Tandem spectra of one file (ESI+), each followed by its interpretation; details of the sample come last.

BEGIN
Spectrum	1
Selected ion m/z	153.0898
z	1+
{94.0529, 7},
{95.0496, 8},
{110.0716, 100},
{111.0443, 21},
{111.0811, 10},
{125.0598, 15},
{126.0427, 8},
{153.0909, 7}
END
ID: Precursor loses C2H4 to 125.0598, C3H6 to 111.0443. Ion C9H13O2+, likely [M+H]+ of C9H12O2; structure open. It comes off at 0.4 min.

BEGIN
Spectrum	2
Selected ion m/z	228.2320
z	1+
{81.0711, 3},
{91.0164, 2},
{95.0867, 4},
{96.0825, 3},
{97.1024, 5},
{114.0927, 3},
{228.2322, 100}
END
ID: Tentative composition C14H30NO+. It comes off at 0.5 min.

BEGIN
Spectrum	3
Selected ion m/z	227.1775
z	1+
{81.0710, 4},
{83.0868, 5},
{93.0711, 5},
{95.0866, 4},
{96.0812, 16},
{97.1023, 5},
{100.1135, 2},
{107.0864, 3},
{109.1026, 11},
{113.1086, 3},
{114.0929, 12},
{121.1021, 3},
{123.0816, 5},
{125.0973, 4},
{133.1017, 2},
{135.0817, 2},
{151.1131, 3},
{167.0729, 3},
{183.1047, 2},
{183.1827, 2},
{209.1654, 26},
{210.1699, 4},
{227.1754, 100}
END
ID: Small ions: 107.0864 C8H11+, 96.0812 C6H10N+. Formula: undetermined. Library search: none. It comes off at 0.5 min.

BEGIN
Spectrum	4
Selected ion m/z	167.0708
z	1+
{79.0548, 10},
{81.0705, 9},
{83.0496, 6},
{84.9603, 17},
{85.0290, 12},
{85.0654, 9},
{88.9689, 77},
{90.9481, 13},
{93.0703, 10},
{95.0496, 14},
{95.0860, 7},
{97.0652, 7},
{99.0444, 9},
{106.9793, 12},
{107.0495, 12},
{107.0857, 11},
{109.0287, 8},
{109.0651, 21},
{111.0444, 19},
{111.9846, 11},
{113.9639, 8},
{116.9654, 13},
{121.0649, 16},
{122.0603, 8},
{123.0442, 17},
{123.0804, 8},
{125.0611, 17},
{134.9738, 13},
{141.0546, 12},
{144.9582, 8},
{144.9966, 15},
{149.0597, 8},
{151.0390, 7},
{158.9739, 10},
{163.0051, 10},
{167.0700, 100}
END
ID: Precursor loses C2H2O to 125.0611, CH2O2 to 121.0649, C2H4O2 to 107.0495, C2H2O3 to 93.0703. Ion C9H11O3+, likely [M+H]+ of C9H10O3; structure open. It comes off at 0.5 min.

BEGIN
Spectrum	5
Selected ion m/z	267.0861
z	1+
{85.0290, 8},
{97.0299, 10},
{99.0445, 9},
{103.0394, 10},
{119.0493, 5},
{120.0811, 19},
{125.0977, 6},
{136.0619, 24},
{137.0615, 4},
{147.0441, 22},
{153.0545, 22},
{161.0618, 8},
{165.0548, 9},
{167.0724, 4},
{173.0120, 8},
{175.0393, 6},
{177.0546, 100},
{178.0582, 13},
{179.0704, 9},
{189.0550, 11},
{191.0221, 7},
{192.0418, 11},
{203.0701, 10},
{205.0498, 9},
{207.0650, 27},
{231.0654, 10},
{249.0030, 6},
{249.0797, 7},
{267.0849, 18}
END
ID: Precursor loses 2 H2O to 231.0654, C2H4O2 to 207.0650. Small ions: 103.0394 C4H7O3+, 99.0445 C5H7O2+, 85.0290 C4H5O2+. Tentative formulas, best first: C13H15O6+, score 0.64. Top candidate: [M+H]+ of C13H14O6. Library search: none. It comes off at 0.6 min.

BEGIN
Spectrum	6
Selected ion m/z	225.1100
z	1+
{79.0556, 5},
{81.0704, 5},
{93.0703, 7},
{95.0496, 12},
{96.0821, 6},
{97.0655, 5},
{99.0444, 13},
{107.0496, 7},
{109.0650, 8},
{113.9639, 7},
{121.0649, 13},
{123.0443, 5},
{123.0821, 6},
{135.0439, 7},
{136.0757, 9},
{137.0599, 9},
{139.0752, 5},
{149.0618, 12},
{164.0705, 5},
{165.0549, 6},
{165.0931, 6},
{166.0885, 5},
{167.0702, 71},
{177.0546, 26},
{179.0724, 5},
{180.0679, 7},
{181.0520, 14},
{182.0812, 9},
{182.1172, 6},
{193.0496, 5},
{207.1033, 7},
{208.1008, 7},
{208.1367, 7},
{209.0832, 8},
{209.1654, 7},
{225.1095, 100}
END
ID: Tentative composition C10H18NaO4+. It comes off at 0.6 min.

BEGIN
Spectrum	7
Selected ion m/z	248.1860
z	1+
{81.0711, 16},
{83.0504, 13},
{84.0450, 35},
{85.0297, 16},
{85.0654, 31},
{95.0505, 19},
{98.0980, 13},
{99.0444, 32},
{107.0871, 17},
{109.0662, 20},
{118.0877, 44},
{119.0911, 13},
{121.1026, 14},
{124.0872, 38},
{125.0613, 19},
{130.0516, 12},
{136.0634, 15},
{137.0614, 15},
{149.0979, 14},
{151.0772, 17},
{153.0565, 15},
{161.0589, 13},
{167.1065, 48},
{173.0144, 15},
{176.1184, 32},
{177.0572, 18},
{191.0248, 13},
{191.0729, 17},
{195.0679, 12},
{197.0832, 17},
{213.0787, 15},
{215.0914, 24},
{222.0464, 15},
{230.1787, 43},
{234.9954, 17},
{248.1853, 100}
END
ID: Tentative composition C12H26NO4+. It comes off at 0.6 min.

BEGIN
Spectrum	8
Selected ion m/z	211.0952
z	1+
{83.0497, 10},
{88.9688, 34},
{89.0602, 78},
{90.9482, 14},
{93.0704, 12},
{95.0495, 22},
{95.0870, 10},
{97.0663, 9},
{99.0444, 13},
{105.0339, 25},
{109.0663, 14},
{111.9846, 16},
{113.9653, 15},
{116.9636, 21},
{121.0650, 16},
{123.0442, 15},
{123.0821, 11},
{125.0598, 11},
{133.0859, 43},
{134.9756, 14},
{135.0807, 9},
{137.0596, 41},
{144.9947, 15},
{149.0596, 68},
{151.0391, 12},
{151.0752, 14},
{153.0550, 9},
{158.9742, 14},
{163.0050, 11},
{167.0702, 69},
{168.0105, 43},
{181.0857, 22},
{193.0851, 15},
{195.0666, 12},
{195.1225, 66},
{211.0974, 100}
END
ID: Precursor loses H2O to 193.0851, CH2O to 181.0857, C2H4O2 to 151.0752. Tentative composition C11H15O4+. A better scan would help confirm this. It comes off at 0.6 min.

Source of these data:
Listed for the study as a whole: Homo sapiens, environmental samples
Mass spectrometer: Orbitrap (Q-Exactive)
Study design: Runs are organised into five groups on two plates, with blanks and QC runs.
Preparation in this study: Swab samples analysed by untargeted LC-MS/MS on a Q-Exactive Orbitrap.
Sample: material: swab
